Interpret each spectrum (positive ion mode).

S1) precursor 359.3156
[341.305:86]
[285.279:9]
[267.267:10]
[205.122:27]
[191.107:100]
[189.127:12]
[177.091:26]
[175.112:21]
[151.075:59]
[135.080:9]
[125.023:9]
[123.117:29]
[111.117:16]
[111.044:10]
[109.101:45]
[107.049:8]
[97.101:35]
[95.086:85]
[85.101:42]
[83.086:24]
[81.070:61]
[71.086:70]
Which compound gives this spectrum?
The ion is C21H43O4+. Estimated probability 1.00. Observed at 510 s.

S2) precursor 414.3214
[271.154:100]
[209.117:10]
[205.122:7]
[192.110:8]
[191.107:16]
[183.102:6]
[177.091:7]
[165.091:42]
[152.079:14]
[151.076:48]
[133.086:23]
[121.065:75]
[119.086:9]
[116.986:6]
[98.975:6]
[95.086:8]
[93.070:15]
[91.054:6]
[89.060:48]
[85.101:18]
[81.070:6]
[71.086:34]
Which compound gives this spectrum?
Assigned ions: 271.154 C14H23O5+, 165.091 C10H13O2+, 151.076 C9H11O2+, 121.065 C8H9O+. Tentatively nonoxynol 4, CCCCCCCCCc1ccc(OCCOCCOCCOCCO)cc1 or a related isomer (C23H40O5, [M+NH4]+). Estimated probability 0.50. Observed at 516 s.
Chance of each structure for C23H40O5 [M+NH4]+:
- 0.30 CCCCCCC(C)(C)c1ccc(OCCOCCOCCOCCO)cc1
- 0.19 nonoxynol 4, CCCCCCCCCc1ccc(OCCOCCOCCOCCO)cc1
- 0.51 other

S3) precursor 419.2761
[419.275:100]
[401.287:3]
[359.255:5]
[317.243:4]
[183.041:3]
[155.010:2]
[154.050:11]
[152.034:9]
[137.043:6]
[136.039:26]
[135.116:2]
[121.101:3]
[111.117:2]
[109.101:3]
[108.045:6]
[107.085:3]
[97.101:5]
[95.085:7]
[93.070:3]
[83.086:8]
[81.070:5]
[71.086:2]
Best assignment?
Ion formula probably C23H40NaO5+. Another ion of the same compound would help confirm this. Observed at 524 s.

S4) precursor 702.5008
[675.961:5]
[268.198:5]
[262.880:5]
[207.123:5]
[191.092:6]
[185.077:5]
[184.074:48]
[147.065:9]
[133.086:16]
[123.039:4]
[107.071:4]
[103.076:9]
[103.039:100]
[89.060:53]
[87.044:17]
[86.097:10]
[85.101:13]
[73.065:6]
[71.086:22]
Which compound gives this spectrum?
Fragments with one fitting formula: 147.065 C6H11O4+, 133.086 C6H13O3+, 103.039 C4H7O3+, 89.060 C4H9O2+, 87.044 C4H7O2+, 86.097 C5H12N+, 85.101 C6H13+, 71.086 C5H11+. Commonly read as 133.086 (polyethylene glycol unit), 89.060 (polyethylene glycol unit), though other structures fit. Observed at 526 s.

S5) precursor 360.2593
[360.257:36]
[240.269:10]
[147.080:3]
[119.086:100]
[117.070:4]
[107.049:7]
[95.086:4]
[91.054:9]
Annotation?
Fragments with one fitting formula: 119.086 C9H11+, 107.049 C7H7O+, 91.054 C7H7+. Observed at 532 s.

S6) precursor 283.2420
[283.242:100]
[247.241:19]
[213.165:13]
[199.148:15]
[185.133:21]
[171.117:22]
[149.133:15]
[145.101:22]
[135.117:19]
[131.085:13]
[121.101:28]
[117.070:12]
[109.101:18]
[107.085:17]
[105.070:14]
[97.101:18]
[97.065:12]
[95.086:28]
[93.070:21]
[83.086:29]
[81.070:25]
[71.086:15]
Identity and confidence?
Ion formula probably C21H31+. This spectrum alone may not be enough to confirm it. Estimated probability 0.67. Observed at 532 s.

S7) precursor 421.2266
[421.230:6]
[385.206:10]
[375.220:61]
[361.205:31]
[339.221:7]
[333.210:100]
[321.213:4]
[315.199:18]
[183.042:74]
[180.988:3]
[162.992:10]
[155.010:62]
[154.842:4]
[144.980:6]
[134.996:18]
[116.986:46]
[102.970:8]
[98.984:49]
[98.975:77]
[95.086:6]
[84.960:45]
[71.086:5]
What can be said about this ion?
Mass differences fit 2 H2O to 385.206, CH2O2 to 375.220, C2H4O2 to 361.205. Fragments with one fitting formula: 95.086 C7H11+, 71.086 C5H11+. Observed at 533 s.

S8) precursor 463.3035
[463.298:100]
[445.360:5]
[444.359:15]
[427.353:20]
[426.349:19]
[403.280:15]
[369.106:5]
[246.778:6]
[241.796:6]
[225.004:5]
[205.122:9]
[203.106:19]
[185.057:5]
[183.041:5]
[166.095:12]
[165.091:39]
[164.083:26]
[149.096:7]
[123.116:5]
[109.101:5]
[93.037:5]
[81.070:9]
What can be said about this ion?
Fragments with one fitting formula: 149.096 C10H13O+, 123.116 C9H15+, 109.101 C8H13+, 81.070 C6H9+. Observed at 534 s.

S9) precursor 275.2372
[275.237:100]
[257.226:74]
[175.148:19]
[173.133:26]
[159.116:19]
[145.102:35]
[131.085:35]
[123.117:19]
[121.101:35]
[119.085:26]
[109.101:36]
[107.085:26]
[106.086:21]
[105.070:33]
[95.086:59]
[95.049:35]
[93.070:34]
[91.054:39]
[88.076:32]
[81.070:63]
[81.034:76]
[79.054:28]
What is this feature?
Mass differences fit H2O to 257.226. Fragments with one fitting formula: 145.102 C11H13+, 131.085 C10H11+, 109.101 C8H13+, 95.086 C7H11+, 95.049 C6H7O+, 91.054 C7H7+, 81.070 C6H9+, 81.034 C5H5O+. Commonly read as 91.054 (benzyl or tropylium), though other structures fit. Observed at 534 s.

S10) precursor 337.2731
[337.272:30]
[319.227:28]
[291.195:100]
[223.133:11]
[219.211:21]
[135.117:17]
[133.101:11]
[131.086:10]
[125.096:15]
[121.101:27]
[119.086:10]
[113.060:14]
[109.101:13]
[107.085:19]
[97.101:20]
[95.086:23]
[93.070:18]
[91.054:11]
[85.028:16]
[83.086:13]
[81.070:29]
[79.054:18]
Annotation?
Assigned ions: 219.211 C16H27+, 97.101 C7H13+, 95.086 C7H11+, 81.070 C6H9+. Ion formula probably C21H37O3+. Estimated probability 0.76. Observed at 537 s.

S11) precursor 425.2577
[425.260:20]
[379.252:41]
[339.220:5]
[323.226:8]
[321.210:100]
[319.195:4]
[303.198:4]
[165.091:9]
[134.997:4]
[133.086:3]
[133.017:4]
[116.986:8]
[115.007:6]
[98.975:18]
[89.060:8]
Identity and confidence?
Mass differences fit CH2O2 to 379.252. Fragments with one fitting formula: 89.060 C4H9O2+. Observed at 538 s.

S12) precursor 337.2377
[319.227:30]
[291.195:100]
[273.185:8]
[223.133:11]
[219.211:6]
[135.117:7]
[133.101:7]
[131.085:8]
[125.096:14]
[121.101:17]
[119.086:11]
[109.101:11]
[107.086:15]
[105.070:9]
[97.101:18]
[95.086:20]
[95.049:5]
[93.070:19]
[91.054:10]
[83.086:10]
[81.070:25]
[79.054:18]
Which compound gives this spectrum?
A weak lead: FA 18:4;O2 ethyl ester, C20H32O4, [M+H]+. This scan alone may not settle the call. Estimated probability 0.57. Observed at 539 s.

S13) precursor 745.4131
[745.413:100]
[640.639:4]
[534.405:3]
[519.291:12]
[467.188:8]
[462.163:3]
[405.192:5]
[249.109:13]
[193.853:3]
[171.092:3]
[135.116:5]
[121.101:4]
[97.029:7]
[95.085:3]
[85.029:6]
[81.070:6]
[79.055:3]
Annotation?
Ion C39H62NaO12+, likely [M+Na]+ of C39H62O12; structure open. This scan alone may not settle the call. Estimated probability 0.72. Observed at 541 s.

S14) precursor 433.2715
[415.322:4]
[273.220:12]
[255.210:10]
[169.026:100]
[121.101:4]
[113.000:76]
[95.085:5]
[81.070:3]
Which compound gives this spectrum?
Ranked ion formulas (unconfirmed): C22H42O6P+ (89% of fragment height); C27H38NaO3+ (89% of fragment height). Top candidate: [M+H]+ of C22H41O6P. Observed at 544 s.

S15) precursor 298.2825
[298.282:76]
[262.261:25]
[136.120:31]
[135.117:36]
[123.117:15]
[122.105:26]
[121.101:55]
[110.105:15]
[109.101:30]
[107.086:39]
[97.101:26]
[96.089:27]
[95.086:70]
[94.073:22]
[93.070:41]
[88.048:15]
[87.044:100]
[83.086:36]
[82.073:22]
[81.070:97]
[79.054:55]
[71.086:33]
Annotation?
A weak lead: FA 18:1 methyl ester, C19H36O2, [M+H]+. What was isolated is the M+1 isotope of that ion. Estimated probability 0.57. Observed at 547 s.

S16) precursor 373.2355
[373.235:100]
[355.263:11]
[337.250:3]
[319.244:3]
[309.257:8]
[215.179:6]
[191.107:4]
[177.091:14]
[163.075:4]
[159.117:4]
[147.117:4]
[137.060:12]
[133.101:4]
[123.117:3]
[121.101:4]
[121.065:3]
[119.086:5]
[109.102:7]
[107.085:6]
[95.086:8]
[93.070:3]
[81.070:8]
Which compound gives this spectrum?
Ion formula probably C21H34NaO4+. Another ion of the same compound would help confirm this. Estimated probability 0.79. Observed at 547 s.

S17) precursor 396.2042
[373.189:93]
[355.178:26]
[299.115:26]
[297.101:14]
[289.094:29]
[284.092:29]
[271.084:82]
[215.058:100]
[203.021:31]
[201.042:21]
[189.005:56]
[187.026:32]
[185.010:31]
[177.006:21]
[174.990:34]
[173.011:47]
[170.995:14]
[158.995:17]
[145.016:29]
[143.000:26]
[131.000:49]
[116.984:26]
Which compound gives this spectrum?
Likely metal adduct ion. Estimated probability 0.60. Observed at 549 s.

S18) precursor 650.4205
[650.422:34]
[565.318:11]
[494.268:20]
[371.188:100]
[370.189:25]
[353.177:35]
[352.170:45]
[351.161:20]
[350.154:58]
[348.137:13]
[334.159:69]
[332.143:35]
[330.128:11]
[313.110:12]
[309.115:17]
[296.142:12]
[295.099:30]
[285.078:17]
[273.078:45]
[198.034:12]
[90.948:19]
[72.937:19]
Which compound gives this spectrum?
Ranked ion formulas (unconfirmed): C43H56NO4+ (87% of fragment height). Top candidate: [M+H]+ of C43H55NO4. Observed at 550 s.

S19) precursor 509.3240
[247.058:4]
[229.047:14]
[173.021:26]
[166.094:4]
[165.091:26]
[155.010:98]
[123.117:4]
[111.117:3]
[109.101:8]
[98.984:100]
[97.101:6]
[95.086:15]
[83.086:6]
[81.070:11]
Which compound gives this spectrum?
A weak lead: LPG O-19:2, C25H49O8P, [M+H]+. Estimated probability 0.56. Observed at 553 s.

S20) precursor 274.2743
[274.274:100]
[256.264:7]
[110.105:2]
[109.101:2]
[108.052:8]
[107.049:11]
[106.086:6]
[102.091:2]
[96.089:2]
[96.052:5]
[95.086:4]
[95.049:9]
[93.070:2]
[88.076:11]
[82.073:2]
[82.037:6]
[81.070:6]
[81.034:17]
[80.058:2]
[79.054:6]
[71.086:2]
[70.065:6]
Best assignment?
Fragment formulas: 256.264 C16H34NO+, 81.070 C6H9+, 79.054 C6H7+. The ion is C16H36NO2+. Observed at 558 s.

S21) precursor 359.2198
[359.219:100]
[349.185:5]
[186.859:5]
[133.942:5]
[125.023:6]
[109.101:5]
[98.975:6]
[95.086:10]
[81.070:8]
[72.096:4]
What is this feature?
Peaks explained: 125.023 C6H5O3+, 109.101 C8H13+, 95.086 C7H11+, 81.070 C6H9+. Ion formula probably C20H32NaO4+. Estimated probability 0.72. Observed at 560 s.

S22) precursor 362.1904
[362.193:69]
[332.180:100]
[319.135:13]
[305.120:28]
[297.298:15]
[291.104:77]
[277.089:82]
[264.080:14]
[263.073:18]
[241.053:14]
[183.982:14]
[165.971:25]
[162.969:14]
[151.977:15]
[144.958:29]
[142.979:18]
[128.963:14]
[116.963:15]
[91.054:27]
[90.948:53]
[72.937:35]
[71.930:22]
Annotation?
Reads as iron adduct ion (FeC17H37NOCl+). Estimated probability 0.80. Observed at 562 s.

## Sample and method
Organisms in the study include: Homo sapiens, Solanum lycopersicum
MS platform: Q Exactive
This injection: extract: 70/30 methanol/water, SPE; method: C18-polar chromatography, positive mode, Q Exactive; material: mixture of extracts; group: mixture percent fecal 1_fecal 2_tomato_serum: 20_20_40_20
Title: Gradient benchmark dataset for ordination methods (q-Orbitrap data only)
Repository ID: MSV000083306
